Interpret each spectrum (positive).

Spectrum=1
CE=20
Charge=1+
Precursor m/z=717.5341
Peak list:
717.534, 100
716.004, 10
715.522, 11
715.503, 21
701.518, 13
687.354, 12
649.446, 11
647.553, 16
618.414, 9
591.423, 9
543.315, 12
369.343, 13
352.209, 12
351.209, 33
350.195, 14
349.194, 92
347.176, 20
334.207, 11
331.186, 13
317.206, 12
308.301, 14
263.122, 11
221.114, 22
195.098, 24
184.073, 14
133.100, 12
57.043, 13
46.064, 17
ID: Low-mass fragments fit 57.043 C2H5N2+, 46.064 C2H8N+. No confident formula. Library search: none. Eluted at 21.0 min.

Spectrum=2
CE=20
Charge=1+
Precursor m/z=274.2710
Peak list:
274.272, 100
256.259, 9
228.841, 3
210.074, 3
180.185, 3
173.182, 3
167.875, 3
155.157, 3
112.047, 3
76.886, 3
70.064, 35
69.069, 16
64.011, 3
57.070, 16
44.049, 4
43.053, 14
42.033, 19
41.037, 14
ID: Best ion formula, uncertain: C16H36NO2+. Eluted at 21.1 min.
Annotated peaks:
- 41.037 C3H5+
- 43.053 C3H7+
- 57.070 C4H9+
- 69.069 C5H9+
- 274.272 C16H36NO2+ (precursor)

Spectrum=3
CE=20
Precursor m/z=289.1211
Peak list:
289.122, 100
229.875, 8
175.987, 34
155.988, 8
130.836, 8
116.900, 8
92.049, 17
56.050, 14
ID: Low-mass fragments fit 56.050 C3H6N+. No confident formula. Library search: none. Eluted at 21.1 min.

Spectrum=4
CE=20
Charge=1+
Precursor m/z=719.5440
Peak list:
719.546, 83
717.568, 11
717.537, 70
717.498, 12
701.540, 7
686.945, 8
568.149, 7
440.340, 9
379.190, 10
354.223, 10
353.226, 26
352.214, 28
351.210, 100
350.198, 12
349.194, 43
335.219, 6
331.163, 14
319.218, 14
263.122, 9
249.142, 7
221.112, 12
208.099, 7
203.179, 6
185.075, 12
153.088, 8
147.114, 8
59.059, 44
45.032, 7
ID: Low-mass fragments fit 59.059 C2H7N2+, 45.032 C2H5O+. No confident formula. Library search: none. Eluted at 21.1 min.

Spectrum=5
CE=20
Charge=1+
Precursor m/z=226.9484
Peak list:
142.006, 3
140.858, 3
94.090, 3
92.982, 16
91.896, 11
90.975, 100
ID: Reads as inorganic or metal-containing ion. Eluted at 21.1 min.

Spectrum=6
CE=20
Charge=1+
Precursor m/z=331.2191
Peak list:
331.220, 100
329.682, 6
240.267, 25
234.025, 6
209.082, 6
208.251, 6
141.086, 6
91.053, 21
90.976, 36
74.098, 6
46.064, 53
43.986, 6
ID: Low-mass fragments fit 74.098 C4H12N+, 46.064 C2H8N+. No confident formula. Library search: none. Eluted at 21.0 min.

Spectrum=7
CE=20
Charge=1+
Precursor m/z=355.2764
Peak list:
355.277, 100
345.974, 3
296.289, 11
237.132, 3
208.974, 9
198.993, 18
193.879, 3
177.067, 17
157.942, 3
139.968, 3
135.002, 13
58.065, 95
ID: Low-mass fragments fit 58.065 C3H8N+. Formula candidates: C20H39N2OS+ (score 0.48, explains 48%). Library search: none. Eluted at 21.1 min.

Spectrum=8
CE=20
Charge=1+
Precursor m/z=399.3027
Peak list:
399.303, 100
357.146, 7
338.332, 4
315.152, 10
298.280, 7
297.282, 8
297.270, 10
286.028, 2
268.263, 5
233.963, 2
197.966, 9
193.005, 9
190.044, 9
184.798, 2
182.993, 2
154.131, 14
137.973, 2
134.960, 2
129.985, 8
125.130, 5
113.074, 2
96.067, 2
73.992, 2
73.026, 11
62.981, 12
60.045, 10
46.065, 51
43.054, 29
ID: Low-mass fragments fit 125.130 C9H17+, 60.045 C2H6NO+, 46.065 C2H8N+, 43.054 C3H7+. No confident formula. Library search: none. Eluted at 21.0 min.

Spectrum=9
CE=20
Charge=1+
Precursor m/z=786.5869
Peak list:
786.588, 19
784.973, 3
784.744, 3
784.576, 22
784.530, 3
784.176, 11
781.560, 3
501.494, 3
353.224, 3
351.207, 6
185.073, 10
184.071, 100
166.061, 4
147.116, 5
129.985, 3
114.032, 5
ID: Best ion formula, uncertain: C44H85NO8P+. A better scan would help confirm this. Eluted at 21.0 min.
Annotated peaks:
- 147.116 C11H15+
- 184.071 C5H15NO4P+
- 786.588 C44H85NO8P+ (precursor)

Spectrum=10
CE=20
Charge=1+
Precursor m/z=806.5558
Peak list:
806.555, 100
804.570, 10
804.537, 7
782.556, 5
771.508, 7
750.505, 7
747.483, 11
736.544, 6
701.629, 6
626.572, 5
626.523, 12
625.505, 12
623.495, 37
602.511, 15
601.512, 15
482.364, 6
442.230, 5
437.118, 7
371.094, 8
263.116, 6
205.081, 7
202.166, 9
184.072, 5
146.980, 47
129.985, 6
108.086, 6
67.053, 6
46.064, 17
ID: Mass differences fit C3H9N to 747.483. Low-mass fragments fit 46.064 C2H8N+. No confident formula. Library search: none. Eluted at 21.1 min.

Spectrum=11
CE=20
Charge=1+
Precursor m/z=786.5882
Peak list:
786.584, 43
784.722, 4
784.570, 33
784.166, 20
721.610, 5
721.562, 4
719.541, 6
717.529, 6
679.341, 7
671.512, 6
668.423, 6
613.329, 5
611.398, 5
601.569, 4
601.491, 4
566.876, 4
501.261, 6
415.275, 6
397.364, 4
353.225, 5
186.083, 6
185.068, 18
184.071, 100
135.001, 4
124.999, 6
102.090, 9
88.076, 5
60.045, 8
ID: Best ion formula, uncertain: C44H85NO8P+. Class: Glycerophospholipids. A better scan would help confirm this. Eluted at 21.1 min.
Annotated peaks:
- 60.045 C2H6NO+
- 88.076 C4H10NO+
- 102.090 C5H12NO+
- 124.999 C2H6O4P+
- 184.071 C5H15NO4P+
- 397.364 C25H49O3+
- 601.491 C35H70O5P+
- 671.512 C42H72O4P+

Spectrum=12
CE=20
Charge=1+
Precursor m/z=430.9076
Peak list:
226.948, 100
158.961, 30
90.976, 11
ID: Reads as inorganic or metal-containing ion. Eluted at 21.1 min.

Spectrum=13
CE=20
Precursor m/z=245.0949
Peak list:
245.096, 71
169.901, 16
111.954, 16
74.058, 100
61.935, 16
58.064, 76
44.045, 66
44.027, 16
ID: Low-mass fragments fit 74.058 C3H8NO+, 58.064 C3H8N+. No confident formula. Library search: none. Eluted at 21.1 min.

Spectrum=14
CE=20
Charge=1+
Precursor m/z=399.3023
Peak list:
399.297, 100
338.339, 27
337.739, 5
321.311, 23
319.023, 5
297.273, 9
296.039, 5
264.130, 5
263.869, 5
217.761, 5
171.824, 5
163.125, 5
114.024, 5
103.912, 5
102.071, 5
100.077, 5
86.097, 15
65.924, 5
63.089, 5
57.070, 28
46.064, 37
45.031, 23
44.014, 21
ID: Low-mass fragments fit 86.097 C5H12N+, 57.070 C4H9+, 46.064 C2H8N+, 45.031 C2H5O+. Often a marker: 86.097 (leucine or isoleucine immonium); isomers are possible. No confident formula. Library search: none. Eluted at 21.1 min.

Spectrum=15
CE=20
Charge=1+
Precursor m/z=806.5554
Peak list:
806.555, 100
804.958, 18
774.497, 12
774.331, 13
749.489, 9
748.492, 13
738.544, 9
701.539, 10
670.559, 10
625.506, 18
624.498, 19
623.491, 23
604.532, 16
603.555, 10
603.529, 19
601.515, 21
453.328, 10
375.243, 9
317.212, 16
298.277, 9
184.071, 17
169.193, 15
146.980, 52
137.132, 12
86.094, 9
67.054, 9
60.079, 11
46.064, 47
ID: Low-mass fragments fit 169.193 C12H25+, 60.079 C3H10N+, 46.064 C2H8N+. No confident formula. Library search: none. Eluted at 21.1 min.

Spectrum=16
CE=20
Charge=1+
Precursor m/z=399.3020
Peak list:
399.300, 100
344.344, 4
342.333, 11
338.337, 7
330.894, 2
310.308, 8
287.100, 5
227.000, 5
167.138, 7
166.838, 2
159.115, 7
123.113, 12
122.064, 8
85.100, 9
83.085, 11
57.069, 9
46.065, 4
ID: Low-mass fragments fit 85.100 C6H13+, 83.085 C6H11+, 57.069 C4H9+, 46.065 C2H8N+. No confident formula. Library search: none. Eluted at 21.0 min.

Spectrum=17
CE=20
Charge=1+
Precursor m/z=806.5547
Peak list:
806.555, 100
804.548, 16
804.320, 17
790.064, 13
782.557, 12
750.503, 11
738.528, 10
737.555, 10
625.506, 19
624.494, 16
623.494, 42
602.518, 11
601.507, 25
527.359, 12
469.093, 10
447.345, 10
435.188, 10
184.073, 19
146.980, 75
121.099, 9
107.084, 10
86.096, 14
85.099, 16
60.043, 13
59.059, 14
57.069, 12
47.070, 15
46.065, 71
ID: Low-mass fragments fit 86.096 C5H12N+, 85.099 C6H13+, 60.043 C2H6NO+, 59.059 C2H7N2+, 57.069 C4H9+, 46.065 C2H8N+. No confident formula. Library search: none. Eluted at 21.1 min.

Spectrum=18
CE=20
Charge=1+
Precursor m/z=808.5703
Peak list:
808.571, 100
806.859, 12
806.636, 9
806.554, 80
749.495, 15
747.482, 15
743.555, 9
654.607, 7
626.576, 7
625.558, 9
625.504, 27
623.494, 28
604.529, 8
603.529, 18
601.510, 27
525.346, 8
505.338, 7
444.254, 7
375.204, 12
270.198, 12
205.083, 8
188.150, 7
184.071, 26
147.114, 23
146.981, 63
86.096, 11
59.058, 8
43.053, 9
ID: Best ion formula, uncertain: C44H84NNaO8P+. Another ion of the same compound would help confirm this. Eluted at 21.0 min.
Annotated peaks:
- 43.053 C3H7+
- 86.096 C5H12N+
- 146.981 C2H5NaO4P+
- 505.338 C28H51NaO4P+
- 525.346 C26H54O8P+
- 808.571 C44H84NNaO8P+ (precursor)

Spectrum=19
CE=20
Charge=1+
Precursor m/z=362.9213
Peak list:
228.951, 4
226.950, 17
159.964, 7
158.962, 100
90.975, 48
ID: Likely salt cluster ion: C5H5O10Na6+. Eluted at 21.1 min.

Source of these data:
Species: Homo sapiens
Mass spectrometer: Bruker TIMS tof MS
Extract: FASP filtrate
Material: urine
This injection: factor: Metabolite peak Area; sample source: Urine
Data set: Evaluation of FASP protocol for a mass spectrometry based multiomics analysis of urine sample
